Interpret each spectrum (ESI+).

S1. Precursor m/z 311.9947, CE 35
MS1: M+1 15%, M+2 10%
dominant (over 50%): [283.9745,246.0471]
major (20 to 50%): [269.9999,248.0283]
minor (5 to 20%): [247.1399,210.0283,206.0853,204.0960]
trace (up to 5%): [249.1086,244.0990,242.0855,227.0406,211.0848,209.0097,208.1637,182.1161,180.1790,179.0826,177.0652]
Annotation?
Likely inorganic or metal-containing ion. This scan alone may not settle the call. Eluted at 1 s.

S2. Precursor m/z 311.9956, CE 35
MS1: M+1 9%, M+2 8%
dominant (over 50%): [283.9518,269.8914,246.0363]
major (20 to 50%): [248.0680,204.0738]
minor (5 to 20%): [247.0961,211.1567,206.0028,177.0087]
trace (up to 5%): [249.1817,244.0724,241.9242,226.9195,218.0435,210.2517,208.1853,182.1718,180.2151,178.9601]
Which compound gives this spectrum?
Likely inorganic or metal-containing ion. This scan alone may not settle the call. Eluted at 3 s.

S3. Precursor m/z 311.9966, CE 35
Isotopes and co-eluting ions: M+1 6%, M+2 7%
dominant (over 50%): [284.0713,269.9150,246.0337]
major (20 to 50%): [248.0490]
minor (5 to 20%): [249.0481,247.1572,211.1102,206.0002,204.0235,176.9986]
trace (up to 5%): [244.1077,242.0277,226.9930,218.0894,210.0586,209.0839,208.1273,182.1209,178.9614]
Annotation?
Likely inorganic or metal-containing ion. This scan alone may not settle the call. Eluted at 5 s.

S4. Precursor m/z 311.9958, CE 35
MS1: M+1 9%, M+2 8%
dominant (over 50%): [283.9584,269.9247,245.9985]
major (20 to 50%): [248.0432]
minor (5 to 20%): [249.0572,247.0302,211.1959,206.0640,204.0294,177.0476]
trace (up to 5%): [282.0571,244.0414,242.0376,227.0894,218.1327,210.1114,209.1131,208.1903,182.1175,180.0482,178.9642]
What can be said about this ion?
Likely inorganic or metal-containing ion. This scan alone may not settle the call. Eluted at 6 s.

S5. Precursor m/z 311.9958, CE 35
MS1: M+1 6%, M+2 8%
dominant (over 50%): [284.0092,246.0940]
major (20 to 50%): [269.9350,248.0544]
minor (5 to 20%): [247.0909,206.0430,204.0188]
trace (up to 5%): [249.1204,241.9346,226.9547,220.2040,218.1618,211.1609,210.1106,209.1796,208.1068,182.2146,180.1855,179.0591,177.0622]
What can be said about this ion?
Likely inorganic or metal-containing ion. This scan alone may not settle the call. Eluted at 8 s.

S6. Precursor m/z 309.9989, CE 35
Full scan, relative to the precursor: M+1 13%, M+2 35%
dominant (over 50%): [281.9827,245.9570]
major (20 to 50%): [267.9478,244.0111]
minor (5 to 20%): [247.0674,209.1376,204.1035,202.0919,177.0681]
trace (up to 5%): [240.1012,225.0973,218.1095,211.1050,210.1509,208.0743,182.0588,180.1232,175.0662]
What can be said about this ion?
Likely inorganic or metal-containing ion. This scan alone may not settle the call. Eluted at 9 s.

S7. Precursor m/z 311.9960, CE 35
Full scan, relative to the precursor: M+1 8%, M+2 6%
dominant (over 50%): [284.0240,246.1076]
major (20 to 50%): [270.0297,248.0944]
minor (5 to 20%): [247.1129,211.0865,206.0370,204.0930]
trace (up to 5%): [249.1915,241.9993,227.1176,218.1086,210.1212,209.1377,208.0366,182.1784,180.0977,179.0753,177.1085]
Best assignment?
Likely inorganic or metal-containing ion. This scan alone may not settle the call. Eluted at 9 s.

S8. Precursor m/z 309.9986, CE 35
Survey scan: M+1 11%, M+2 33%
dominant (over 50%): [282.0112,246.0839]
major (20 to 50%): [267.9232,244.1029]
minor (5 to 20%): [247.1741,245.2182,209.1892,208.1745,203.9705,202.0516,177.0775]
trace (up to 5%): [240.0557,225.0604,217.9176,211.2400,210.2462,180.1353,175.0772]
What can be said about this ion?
Likely inorganic or metal-containing ion. This scan alone may not settle the call. Eluted at 10 s.

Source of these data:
The study covers: Solanum lycopersicum, Solanum peruvianum, Solanum pennellii, Solanum galapagense
Mass spectrometer: LTQ-FT (Thermo Fisher Scientific)
Sample metadata: organism: Solanum pimpinellifolium; cultivar: LA1589; tissue: fruit
Data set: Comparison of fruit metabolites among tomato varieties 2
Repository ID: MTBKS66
